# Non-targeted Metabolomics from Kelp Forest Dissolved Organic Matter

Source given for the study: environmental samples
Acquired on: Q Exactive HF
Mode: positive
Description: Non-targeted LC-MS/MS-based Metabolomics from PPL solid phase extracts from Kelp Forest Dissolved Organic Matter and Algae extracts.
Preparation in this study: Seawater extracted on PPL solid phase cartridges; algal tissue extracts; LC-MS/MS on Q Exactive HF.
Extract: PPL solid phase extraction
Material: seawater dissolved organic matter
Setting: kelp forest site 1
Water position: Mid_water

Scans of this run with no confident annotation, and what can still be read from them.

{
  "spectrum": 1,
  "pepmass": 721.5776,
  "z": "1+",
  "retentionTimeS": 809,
  "peaks": {"397.2747": [100, "C21H42NaO3S+"], "601.4038": 5, "721.5809": [25, "C42H82NaO5S+ (precursor)"]}
}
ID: Best ion formula, uncertain: C42H82NaO5S+. Another ion of the same compound would help confirm this.

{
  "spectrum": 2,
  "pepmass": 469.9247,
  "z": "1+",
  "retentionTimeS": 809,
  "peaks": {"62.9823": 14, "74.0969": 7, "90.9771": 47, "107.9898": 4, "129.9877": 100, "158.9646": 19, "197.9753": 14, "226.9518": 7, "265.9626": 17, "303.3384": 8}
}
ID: Reads as inorganic or metal-containing ion.

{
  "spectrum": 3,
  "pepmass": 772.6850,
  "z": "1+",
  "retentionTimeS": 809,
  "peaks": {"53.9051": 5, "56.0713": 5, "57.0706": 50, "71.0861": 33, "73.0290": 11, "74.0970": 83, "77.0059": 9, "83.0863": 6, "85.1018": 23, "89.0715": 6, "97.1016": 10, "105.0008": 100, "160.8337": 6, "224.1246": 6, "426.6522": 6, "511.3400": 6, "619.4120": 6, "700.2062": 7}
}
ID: Low-mass fragments fit 97.1016 C7H13+, 89.0715 C3H9N2O+, 85.1018 C6H13+, 83.0863 C6H11+, 74.0970 C4H12N+, 73.0290 C3H5O2+, 71.0861 C5H11+.
